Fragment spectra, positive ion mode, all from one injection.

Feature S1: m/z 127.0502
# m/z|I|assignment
56.050|3|C3H6N+ (loss of C2HNO2)
70.065|4|
82.065|6|
84.044|12|C4H6NO+ (loss of HNCO)
100.024|4|
100.076|21|
105.003|3|
109.040|8|C5H5N2O+ (loss of H2O)
110.024|29|C5H4NO2+ (loss of NH3)
127.050|100|C5H7N2O2+ (precursor)
Assignment: [M+H]+ of C5H6N2O2, probably Thymine, Cc1cnc(O)nc1O. (p = 0.85). It comes off at 29 s.
Candidates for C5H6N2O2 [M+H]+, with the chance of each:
  Thymine, Cc1cnc(O)nc1O 85%
  other 15%

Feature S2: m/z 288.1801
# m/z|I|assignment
70.066|21|C4H8N+
100.076|17|C5H10NO+
101.060|22|C5H9O2+
130.086|15|C6H12NO2+
142.086|58|C7H12NO2+
144.102|18|C7H14NO2+
196.108|16|
252.159|17|C14H22NO3+ (loss of 2 H2O)
270.170|15|C14H24NO4+ (loss of H2O)
288.181|100|C14H26NO5+ (precursor)
Assignment: Best ion formula, uncertain: C14H26NO5+. This scan alone may not settle the call. (p = 0.69). It comes off at 29 s.

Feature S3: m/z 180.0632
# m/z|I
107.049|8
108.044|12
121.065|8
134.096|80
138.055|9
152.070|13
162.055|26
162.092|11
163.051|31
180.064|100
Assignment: Best ion formula, uncertain: C7H11NNaO3+. Another ion of the same compound would help confirm this. It comes off at 32 s.

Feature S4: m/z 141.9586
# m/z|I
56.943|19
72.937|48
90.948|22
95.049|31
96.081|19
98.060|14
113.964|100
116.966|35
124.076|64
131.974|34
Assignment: Probably not a sample metabolite as such: iron adduct ion, FeC3H4NO2+. (p = 0.97). It comes off at 32 s.

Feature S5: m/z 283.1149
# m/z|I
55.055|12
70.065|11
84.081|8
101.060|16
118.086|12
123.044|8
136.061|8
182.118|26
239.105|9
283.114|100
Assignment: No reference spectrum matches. No formula scored well. By mass alone: 136.061 C5H6N5+, 118.086 C5H12NO2+, 101.060 C5H9O2+, 84.081 C5H10N+, 70.065 C4H8N+. Commonly read as 136.061 (protonated adenine), 84.081 (lysine or pipecolate immonium), 70.065 (proline immonium), though other structures fit. It comes off at 33 s.

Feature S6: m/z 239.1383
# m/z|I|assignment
55.055|13|C4H7+
84.081|17|C5H10N+
101.060|23|C5H9O2+
120.081|13|C8H10N+
136.076|14|C8H10NO+
138.091|13|C8H12NO+
175.123|17|C11H15N2+ (loss of CH2O2 + H2O)
194.081|12|C10H12NO3+ (loss of C2H7N)
222.113|17|C12H16NO3+ (loss of NH3)
239.140|100|C12H19N2O3+ (precursor)
Assignment: Best ion formula, uncertain: C12H19N2O3+. This scan alone may not settle the call. (p = 0.76). It comes off at 33 s.

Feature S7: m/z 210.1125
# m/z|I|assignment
55.055|16|C4H7+
83.049|9|C5H7O+
87.044|14|C4H7O2+
101.060|32|C5H9O2+
110.060|71|C6H8NO+
124.076|10|C7H10NO+ (loss of C4H6O2)
164.071|4|C9H10NO2+ (loss of C2H6O)
187.917|5|
192.065|7|
210.112|100|C11H16NO3+ (precursor)
Assignment: Likely formula C11H15NO3 ([M+H]+, ion C11H16NO3+). (p = 0.73). It comes off at 34 s.

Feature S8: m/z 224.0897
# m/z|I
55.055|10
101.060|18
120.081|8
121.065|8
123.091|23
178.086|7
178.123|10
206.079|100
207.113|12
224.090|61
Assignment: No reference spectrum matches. Ranked ion formulas (unconfirmed): C9H15NNaO4+ (score 0.11, explains 61%). Neutral losses: H2O to 206.079. By mass alone: 101.060 C5H9O2+. It comes off at 34 s.

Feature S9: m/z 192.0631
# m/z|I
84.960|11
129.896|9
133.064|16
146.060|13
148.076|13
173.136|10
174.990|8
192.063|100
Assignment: The ion is C8H11NNaO3+. Another ion of the same compound would help confirm this. It comes off at 34 s.

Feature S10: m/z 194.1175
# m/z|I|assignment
58.066|17|C3H8N+
84.960|5|
94.065|4|C6H8N+
107.049|4|C7H7O+ (loss of C4H9NO)
135.044|59|C8H7O2+ (loss of C3H9N)
136.047|3|
148.076|3|C9H10NO+ (loss of C2H6O)
170.914|6|
188.925|13|
194.118|100|C11H16NO2+ (precursor)
Assignment: [M]+ of C11H16NO2; best candidate, uncertain: (4-carboxyphenyl)methyl-trimethylazanium, C[N+](C)(C)Cc1ccc(C(=O)O)cc1. (p = 0.65). It comes off at 35 s.
Candidates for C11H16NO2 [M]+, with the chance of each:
  (4-carboxyphenyl)methyl-trimethylazanium, C[N+](C)(C)Cc1ccc(C(=O)O)cc1 65%
  (3-carboxyphenyl)methyl-trimethylazanium, C[N+](C)(C)Cc1cccc(C(=O)O)c1 3%
  other 32%

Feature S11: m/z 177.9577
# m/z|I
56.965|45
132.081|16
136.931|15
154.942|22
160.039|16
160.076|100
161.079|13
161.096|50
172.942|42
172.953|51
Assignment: Reads as inorganic or metal-containing ion. This scan alone may not settle the call. (p = 0.78). It comes off at 36 s.

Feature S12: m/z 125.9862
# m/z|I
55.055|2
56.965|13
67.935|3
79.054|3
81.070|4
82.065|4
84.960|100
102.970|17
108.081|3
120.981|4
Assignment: Probably not a sample metabolite as such: calcium adduct ion, CaC3H4NO2+. (p = 0.65). It comes off at 36 s.

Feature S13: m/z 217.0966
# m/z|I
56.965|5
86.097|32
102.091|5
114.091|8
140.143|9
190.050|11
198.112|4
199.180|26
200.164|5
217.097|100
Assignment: Best ion formula, uncertain: C12H13N2O2+. This scan alone may not settle the call. It comes off at 36 s.

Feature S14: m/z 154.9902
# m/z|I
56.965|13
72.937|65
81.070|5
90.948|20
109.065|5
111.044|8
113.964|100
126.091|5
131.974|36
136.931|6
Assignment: Reads as inorganic or metal-containing ion. (p = 0.80). It comes off at 37 s.

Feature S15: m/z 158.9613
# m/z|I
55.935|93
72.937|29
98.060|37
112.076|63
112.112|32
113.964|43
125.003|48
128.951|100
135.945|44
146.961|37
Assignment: Probably not a sample metabolite as such: iron adduct ion, FeC3H5NO3+. (p = 0.97). It comes off at 37 s.

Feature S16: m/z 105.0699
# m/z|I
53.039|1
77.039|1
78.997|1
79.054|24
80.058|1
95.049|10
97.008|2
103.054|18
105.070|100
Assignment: The ion is C8H9+. It comes off at 37 s.

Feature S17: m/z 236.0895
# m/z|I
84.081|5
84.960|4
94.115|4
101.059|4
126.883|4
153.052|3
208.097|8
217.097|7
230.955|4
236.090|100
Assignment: Best ion formula, uncertain: C10H15NNaO4+. This scan alone may not settle the call. It comes off at 38 s.

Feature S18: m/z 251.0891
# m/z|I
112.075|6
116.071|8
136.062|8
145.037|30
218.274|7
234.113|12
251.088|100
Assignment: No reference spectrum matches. No formula scored well. By mass alone: 136.062 C5H6N5+, 116.071 C5H10NO2+, 112.075 C6H10NO+. Commonly read as 136.062 (protonated adenine), though other structures fit. It comes off at 38 s.

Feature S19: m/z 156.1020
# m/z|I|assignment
84.081|13|C5H10N+ (loss of C3H4O2)
96.081|16|C6H10N+ (loss of C2H4O2)
97.065|24|C6H9O+ (loss of C2H5NO)
110.060|22|C6H8NO+ (loss of C2H6O)
110.071|26|
110.096|10|C7H12N+ (loss of CH2O2)
112.076|44|C6H10NO+ (loss of C2H4O)
115.964|10|
138.091|47|C8H12NO+ (loss of H2O)
156.102|100|C8H14NO2+ (precursor)
Assignment: Likely formula C8H13NO2 ([M+H]+, ion C8H14NO2+). (p = 0.74). It comes off at 41 s.

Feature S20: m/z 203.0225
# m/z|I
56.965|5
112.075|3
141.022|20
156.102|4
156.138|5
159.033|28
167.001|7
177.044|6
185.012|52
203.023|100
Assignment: Probably not a sample metabolite as such: calcium adduct ion, CaC6H11O5+. (p = 0.80). It comes off at 41 s.

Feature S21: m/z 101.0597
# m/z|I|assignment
53.039|2|
55.055|100|C4H7+ (loss of CH2O2)
56.058|3|
57.070|2|
59.050|29|C3H7O+ (loss of C2H2O)
72.937|4|
78.997|2|
83.049|17|C5H7O+ (loss of H2O)
97.008|7|
101.060|25|C5H9O2+ (precursor)
Assignment: Tentatively 5-valerolactone, O=C1CCCCO1 or a related isomer (C5H8O2, [M+H]+). (p = 0.54). It comes off at 42 s.
Candidates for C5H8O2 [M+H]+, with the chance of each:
  5-valerolactone, O=C1CCCCO1 32%
  Gamma-Valerolactone, CC1CCC(=O)O1 5%
  other 63%

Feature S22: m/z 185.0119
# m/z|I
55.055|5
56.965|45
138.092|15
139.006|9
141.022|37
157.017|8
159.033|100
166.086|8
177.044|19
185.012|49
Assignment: Probably not a sample metabolite as such: calcium adduct ion, CaC6H9O4+. (p = 0.71). It comes off at 42 s.

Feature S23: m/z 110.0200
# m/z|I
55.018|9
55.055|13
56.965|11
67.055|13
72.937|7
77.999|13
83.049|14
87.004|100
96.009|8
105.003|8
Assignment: Probably not a sample metabolite as such: magnesium adduct ion, MgC2H4N3O+. This scan alone may not settle the call. (p = 0.89). It comes off at 43 s.

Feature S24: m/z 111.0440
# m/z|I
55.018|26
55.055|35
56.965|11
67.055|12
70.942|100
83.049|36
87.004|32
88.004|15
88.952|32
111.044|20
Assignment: The ion is C6H7O2+. Much of the strong signal is not assigned to this ion. It comes off at 44 s.

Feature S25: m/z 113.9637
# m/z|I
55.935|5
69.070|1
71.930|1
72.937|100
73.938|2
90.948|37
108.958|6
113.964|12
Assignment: Reads as inorganic or metal-containing ion. (p = 0.80). It comes off at 45 s.

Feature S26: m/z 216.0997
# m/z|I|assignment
84.081|7|C5H10N+
144.103|6|C7H14NO2+ (loss of C4HNa)
153.050|6|
157.026|100|C8H6NaO2+ (loss of C3H9N)
172.109|9|
216.100|17|C11H15NNaO2+ (precursor)
Assignment: Likely formula C11H15NO2 ([M+Na]+, ion C11H15NNaO2+). This scan alone may not settle the call. (p = 0.78). It comes off at 47 s.

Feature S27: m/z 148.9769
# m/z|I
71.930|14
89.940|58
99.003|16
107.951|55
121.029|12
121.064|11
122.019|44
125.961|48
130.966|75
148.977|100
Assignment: Probably not a sample metabolite as such: iron adduct ion, FeC2H7NO3+. (p = 0.97). It comes off at 49 s.

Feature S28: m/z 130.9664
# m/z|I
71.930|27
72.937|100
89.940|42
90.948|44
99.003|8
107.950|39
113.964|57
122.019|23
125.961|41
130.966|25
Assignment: Reads as inorganic or metal-containing ion. (p = 0.80). It comes off at 50 s.

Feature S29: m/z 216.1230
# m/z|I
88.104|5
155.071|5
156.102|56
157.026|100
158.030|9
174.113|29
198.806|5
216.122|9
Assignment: Best ion formula, uncertain: C10H18NO4+. It comes off at 57 s.

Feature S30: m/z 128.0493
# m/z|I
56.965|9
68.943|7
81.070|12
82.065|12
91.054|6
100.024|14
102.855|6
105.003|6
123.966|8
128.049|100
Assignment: Best ion formula, uncertain: C9H6N+. Another ion of the same compound would help confirm this. It comes off at 64 s.

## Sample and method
Species named by the depositors: Rhinoceros
MS platform: Q Exactive
Run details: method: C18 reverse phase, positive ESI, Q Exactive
Title: SD Zoo - Rhino fecal samples 2019
Tags: Rhino, fecal
